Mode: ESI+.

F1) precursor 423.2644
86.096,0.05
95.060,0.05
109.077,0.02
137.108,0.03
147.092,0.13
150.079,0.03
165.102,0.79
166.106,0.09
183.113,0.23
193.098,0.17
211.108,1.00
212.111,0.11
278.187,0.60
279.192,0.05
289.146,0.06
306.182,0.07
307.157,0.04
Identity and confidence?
Likely formula C21H34N4O5 ([M+H]+, ion C21H35N4O5+). Class: Carboxylic acids and derivatives. Retention 3.1 min.
Ranked candidates for C21H34N4O5 [M+H]+: CCc1[nH]c(=O)c(C(C)C)nc1C(=O)NC(CC(C)C)C(=O)NC(C(=O)O)C(C)C (50%); CCOC(=O)C(C)NC(=O)C(CC(C)C)NC(=O)c1nc(C(C)C)c(=O)[nH]c1CC (in silico) (3%); none of these (47%)
Peak assignments: m/z 306.182 C16H24N3O3+ (loss of C5H11NO2); m/z 289.146 C17H21O4+ (loss of C4H14N4O); m/z 211.108 C10H15N2O3+; m/z 193.098 C10H13N2O2+; m/z 183.113 C9H15N2O2+; m/z 165.102 C9H13N2O+; m/z 147.092 C9H11N2+; m/z 95.060 C5H7N2+; m/z 86.096 C5H12N+

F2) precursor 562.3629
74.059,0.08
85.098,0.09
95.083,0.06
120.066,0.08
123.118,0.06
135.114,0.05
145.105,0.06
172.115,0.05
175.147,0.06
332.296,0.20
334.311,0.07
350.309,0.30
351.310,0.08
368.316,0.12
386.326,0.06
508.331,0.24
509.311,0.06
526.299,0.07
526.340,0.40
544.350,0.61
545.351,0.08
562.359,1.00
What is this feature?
Tentative composition C28H52NO10+. Retention 2.7 min.
Ranked candidates for C28H51NO10 [M+H]+: CCCCC(C)C(=O)C(CC(C)CC(O)CCCCCC(O)C(O)C(C)N)OC(=O)CC(CC(=O)O)C(=O)O (15%); none of these (85%)
Peak assignments: m/z 562.359 C28H52NO10+ (precursor); m/z 544.350 C28H50NO9+ (loss of H2O); m/z 526.340 C28H48NO8+ (loss of 2 H2O); m/z 509.311 C28H45O8+ (loss of 2 H2O + NH3); m/z 508.331 C28H46NO7+ (loss of 3 H2O); m/z 386.326 C22H44NO4+ (loss of C6H8O6); m/z 368.316 C22H42NO3+ (loss of C6H10O7); m/z 350.309 C22H40NO2+; m/z 334.311 C22H40NO+; m/z 332.296 C22H38NO+; m/z 175.147 C13H19+; m/z 123.118 C9H15+; m/z 120.066 C4H10NO3+; m/z 74.059 C3H8NO+

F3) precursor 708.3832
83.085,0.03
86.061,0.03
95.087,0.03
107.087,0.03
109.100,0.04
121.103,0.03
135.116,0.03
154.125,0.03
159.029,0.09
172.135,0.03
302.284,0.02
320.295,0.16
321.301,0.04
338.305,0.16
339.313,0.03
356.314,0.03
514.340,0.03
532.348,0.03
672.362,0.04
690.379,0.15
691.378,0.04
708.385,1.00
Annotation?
Tentatively Fumonisin C1, CCCCC(C)C(OC(=O)CC(CC(=O)O)C(=O)O)C(CC(C)CC(O)CCCCC(O)CC(O)CN)OC(=O)CC(CC(=O)O)C(=O)O or a related isomer (C33H57NO15, [M+H]+). Retention 2.6 min.
Ranked candidates for C33H57NO15 [M+H]+: Fumonisin C1, CCCCC(C)C(OC(=O)CC(CC(=O)O)C(=O)O)C(CC(C)CC(O)CCCCC(O)CC(O)CN)OC(=O)CC(CC(=O)O)C(=O)O (34%); CCCCC(C)C(OC(=O)CC(CC(=O)O)C(=O)O)C(CC(C)CC(O)CCCCCC(O)C(O)CN)OC(=O)CC(CC(=O)O)C(=O)O (18%); Fumonisin b1, CCCCC(C)C(OC(=O)CC(CC(=O)O)C(=O)O)C(OC(=O)CC(CC(=O)O)C(=O)O)C(C)CC(O)CCCCC(O)CC(O)C(C)N (16%); CCCCCC(C)C(OC(=O)CC(CC(=O)O)C(=O)O)C(CC(C)CC(O)CCCCC(O)C(O)CN)OC(=O)CC(CC(=O)O)C(=O)O (4%); none of these (28%)
Peak assignments: m/z 708.385 C33H58NO15+ (precursor); m/z 672.362 C33H54NO13+ (loss of 2 H2O); m/z 532.348 C27H50NO9+ (loss of C6H8O6); m/z 514.340 C27H48NO8+ (loss of C6H10O7); m/z 356.314 C21H42NO3+; m/z 338.305 C21H40NO2+; m/z 320.295 C21H38NO+; m/z 302.284 C21H36N+; m/z 172.135 C9H18NO2+; m/z 159.029 C6H7O5+; m/z 154.125 C9H16NO+; m/z 135.116 C10H15+; m/z 109.100 C8H13+; m/z 107.087 C8H11+; m/z 95.087 C7H11+; m/z 86.061 C4H8NO+; m/z 83.085 C6H11+

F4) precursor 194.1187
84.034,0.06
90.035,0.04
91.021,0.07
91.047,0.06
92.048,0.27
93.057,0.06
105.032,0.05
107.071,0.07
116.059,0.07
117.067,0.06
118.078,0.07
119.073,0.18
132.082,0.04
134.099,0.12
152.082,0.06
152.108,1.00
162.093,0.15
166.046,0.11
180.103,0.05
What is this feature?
Tentative composition C11H16NO2+. Retention 3.1 min.
Peak assignments: m/z 180.103 C10H14NO2+ (loss of CH2); m/z 162.093 C10H12NO+ (loss of CH4O); m/z 152.108 C9H14NO+ (loss of C2H2O); m/z 105.032 C7H5O+ (loss of C4H11NO); m/z 92.048 C6H6N+ (loss of C5H10O2); m/z 90.035 C6H4N+ (loss of C5H12O2)

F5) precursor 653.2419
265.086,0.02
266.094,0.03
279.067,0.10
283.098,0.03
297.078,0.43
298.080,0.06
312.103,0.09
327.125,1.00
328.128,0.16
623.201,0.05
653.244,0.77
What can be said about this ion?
Tentative composition C38H37O10+. Retention 4.4 min.
Peak assignments: m/z 653.244 C38H37O10+ (precursor); m/z 297.078 C17H13O5+; m/z 279.067 C17H11O4+

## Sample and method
Mass spectrometer: Maxis II HD Bruker q-TOF
Preparation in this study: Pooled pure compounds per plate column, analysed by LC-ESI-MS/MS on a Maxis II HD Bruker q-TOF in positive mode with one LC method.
Study design: A spectral library of natural product standards from the NIH NGC collection, analysed by untargeted LC-MS/MS in positive ionization mode. Each run is a pooled well of pure compounds from a 96-well plate, so there are no experimental groups to compare.
Sample: run type: standard; material: 7-hydroxy-2-phenylchromen-4-one
Dataset: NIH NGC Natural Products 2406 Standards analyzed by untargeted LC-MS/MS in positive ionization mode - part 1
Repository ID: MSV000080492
